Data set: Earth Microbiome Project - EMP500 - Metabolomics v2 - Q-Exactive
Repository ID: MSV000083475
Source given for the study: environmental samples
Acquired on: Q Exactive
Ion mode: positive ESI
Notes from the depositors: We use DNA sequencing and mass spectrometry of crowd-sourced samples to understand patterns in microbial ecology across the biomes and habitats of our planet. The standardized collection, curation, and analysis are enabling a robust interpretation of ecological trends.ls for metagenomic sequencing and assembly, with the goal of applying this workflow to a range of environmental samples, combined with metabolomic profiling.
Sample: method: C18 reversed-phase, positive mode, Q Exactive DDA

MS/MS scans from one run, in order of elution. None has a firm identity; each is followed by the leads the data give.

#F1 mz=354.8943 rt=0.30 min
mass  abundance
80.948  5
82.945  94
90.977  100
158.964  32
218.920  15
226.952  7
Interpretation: Reads as inorganic or metal-containing ion.

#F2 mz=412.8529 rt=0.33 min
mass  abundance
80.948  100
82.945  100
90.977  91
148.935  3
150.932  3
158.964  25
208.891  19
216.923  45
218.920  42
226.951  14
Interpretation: Reads as inorganic or metal-containing ion.

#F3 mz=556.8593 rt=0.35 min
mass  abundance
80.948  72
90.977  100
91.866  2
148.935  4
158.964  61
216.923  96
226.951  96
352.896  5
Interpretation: Reads as inorganic or metal-containing ion.

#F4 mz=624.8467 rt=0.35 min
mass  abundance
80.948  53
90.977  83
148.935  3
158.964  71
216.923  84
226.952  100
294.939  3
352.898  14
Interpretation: Reads as inorganic or metal-containing ion.

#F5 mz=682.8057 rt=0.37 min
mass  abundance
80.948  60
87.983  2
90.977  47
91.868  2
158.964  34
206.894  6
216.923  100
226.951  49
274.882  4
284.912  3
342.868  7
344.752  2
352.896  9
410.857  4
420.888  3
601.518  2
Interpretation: Reads as inorganic or metal-containing ion.

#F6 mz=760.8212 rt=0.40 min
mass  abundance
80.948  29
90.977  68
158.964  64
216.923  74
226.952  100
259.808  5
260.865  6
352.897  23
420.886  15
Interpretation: Probably not a sample metabolite as such: salt cluster ion, C10H10O20ClNa12+.

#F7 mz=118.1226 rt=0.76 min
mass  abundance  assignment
58.066  31  C3H8N+ loss of C3H8O
59.050  15  C3H7O+ loss of C3H9N
59.073  36
60.081  17  C3H10N+ loss of C3H6O
72.081  2  C4H10N+ loss of C2H6O
72.937  2
76.933  3
118.123  100  precursor
Interpretation: Tentatively 2-methylcholine, CC(O)C[N+](C)(C)C (C6H16NO, [M]+). Likely class: Organonitrogen compounds.
Chance of each structure for C6H16NO [M]+: 2-methylcholine, CC(O)C[N+](C)(C)C: 64%; 3-hydroxypropyl(trimethyl)azanium, C[N+](C)(C)CCCO: 7%; none of these: 29%

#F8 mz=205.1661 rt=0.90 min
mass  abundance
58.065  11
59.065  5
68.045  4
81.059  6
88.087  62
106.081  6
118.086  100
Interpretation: Tentative formulas, best first: C8H21N4O2+, score 0.59. The first would be C8H20N4O2 as [M+H]+. Assuming C8H21N4O2+: assigned ions: 118.086 C5H12NO2+, 88.087 C3H10N3+, 58.065 C3H8N+. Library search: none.

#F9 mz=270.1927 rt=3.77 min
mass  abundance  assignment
98.060  7  C5H8NO+
107.881  4
183.149  30  C10H19N2O+ loss of C2H5N3O
210.160  7  C11H20N3O+ loss of CH4N2O
211.144  99  C11H19N2O2+ loss of CH5N3
253.166  14  C12H21N4O2+ loss of NH3
270.192  100  precursor
Interpretation: Tentatively cyclo(L-Leu-Arg), CC(C)CC1NC(=O)C(CCCNC(=N)N)NC1=O or a related isomer (C12H23N5O2, [M+H]+). Likely class: Carboxylic acids and derivatives.
Chance of each structure for C12H23N5O2 [M+H]+: cyclo(L-Leu-Arg), CC(C)CC1NC(=O)C(CCCNC(=N)N)NC1=O: 25%; CCC(C)C1NC(=O)C(CCCNC(=N)N)NC1=O (in silico): 7%; none of these: 68%

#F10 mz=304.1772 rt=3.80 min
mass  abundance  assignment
98.060  13  C5H8NO+
103.974  4
200.106  7
216.148  6
217.134  31  C13H17N2O+ loss of C2H5N3O
244.146  5
245.129  100  C14H17N2O2+ loss of CH5N3
287.150  13  C15H19N4O2+ loss of NH3
304.177  96  precursor
Interpretation: Tentatively N=C(N)NCCCC1NC(=O)C(Cc2ccccc2)NC1=O or a related isomer (C15H21N5O2, [M+H]+). Likely class: Carboxylic acids and derivatives.
Chance of each structure for C15H21N5O2 [M+H]+: N=C(N)NCCCC1NC(=O)C(Cc2ccccc2)NC1=O: 43%; none of these: 57%

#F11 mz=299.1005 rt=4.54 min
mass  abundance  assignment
149.824  5
156.034  4
191.064  5
208.855  5
239.079  42  C12H12N2NaO2+ loss of C2H4O2
269.090  32  C13H14N2NaO3+ loss of CH2O
281.038  5
299.100  100  precursor
Interpretation: Best ion formula, uncertain: C14H16N2NaO4+. Another ion of the same compound would help confirm this.

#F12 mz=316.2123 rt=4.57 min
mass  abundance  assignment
84.080  5  C5H10N+
85.065  8  C5H9O+
86.096  5  C5H12N+
99.044  6  C5H7O2+
102.091  5  C5H12NO+
115.039  6  C5H7O3+
126.164  4
131.826  4
144.065  4  C6H10NO3+
159.065  36  C7H11O4+
176.092  22  C7H14NO4+
185.198  4
193.921  4
216.123  91  C10H18NO4+
281.014  5
316.212  100  precursor
Interpretation: Tentatively COC(=O)CCC(=O)OCCN1C(C)(C)CC(O)CC1(C)C (C16H29NO5, [M+H]+).
Chance of each structure for C16H29NO5 [M+H]+: COC(=O)CCC(=O)OCCN1C(C)(C)CC(O)CC1(C)C: 64%; C=C(CC(=O)OC)OOCCN1C(C)(C)CC(O)CC1(C)C: 6%; COC(=O)CCC(=O)OCCN1C(C)(C)CCC(O)C1(C)C: 3%; none of these: 27%

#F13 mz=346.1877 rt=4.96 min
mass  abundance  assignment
84.081  43  C5H10N+
86.096  4  C5H12N+
109.076  8  C6H9N2+
126.103  14  C6H12N3+
127.087  23  C6H11N2O+
129.102  6  C6H13N2O+
130.065  90  C9H8N+
130.086  11  C6H12NO2+
144.113  8  C6H14N3O+
155.082  9  C7H11N2O2+
157.937  4
167.976  4
171.077  4  C7H11N2O3+
172.108  18  C7H14N3O2+
173.092  62  C7H13N2O3+
175.087  7  C10H11N2O+
189.135  9  C7H17N4O2+
193.182  4
214.028  4
235.905  4
329.162  12  C17H21N4O3+ loss of NH3
346.187  100  precursor
Interpretation: Best ion formula, uncertain: C17H24N5O3+.

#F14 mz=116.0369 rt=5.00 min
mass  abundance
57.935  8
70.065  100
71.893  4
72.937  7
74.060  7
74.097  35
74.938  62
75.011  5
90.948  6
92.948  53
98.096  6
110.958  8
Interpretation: No confident formula. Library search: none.

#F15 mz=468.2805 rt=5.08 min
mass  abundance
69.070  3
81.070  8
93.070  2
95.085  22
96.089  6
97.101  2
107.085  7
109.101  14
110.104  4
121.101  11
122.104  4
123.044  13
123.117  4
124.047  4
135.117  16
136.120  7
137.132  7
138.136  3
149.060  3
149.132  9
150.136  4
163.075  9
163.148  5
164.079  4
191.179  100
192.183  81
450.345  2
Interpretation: Fragments with one fitting formula: 137.132 C10H17+, 123.044 C7H7O2+, 109.101 C8H13+, 107.085 C8H11+, 95.085 C7H11+, 81.070 C6H9+. No confident formula. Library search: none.

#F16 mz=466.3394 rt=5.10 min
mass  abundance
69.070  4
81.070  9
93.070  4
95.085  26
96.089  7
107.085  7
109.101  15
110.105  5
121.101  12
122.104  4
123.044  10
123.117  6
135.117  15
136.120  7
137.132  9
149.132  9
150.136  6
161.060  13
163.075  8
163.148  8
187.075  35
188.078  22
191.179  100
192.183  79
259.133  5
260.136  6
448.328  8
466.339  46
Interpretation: Fragments with one fitting formula: 163.148 C12H19+, 137.132 C10H17+, 123.044 C7H7O2+, 109.101 C8H13+, 107.085 C8H11+, 95.085 C7H11+, 81.070 C6H9+. No confident formula. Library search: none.

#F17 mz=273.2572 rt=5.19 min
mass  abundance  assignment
67.055  11  C5H7+
69.070  17  C5H9+
81.070  31  C6H9+
93.070  8  C7H9+
95.085  69  C7H11+
97.101  8  C7H13+
107.085  16  C8H11+
109.101  43  C8H13+
121.101  14
123.044  100
123.117  22
135.117  14
137.060  17
137.132  26  C10H17+
149.060  26
149.132  24
151.148  9  C11H19+
161.060  12
163.075  26
163.148  27  C12H19+
175.075  12
177.091  10
177.164  13  C13H21+ loss of C7H12
189.091  10
203.107  8
203.179  12  C15H23+ loss of C5H10
217.195  10  C16H25+ loss of C4H8
273.257  47  precursor
Interpretation: Ion formula C20H33+; adduct and structure open.

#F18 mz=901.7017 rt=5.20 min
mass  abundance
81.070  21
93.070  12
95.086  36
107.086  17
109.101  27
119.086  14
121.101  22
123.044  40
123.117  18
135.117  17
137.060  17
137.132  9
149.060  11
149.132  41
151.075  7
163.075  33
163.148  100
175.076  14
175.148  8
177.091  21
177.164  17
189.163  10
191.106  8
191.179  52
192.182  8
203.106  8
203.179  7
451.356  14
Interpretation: Fragments with one fitting formula: 163.148 C12H19+, 137.132 C10H17+, 137.060 C8H9O2+, 123.044 C7H7O2+, 119.086 C9H11+, 109.101 C8H13+, 107.086 C8H11+, 95.086 C7H11+, 93.070 C7H9+, 81.070 C6H9+. No confident formula. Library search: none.

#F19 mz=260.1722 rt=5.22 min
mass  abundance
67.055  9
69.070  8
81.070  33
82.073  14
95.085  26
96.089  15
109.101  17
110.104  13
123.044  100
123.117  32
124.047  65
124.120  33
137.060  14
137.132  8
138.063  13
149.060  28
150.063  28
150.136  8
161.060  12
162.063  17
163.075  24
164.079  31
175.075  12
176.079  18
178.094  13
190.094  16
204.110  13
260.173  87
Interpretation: Mass differences fit C4H8 to 204.110. Fragments with one fitting formula: 137.132 C10H17+, 109.101 C8H13+, 95.085 C7H11+, 81.070 C6H9+, 69.070 C5H9+, 67.055 C5H7+. No confident formula. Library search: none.
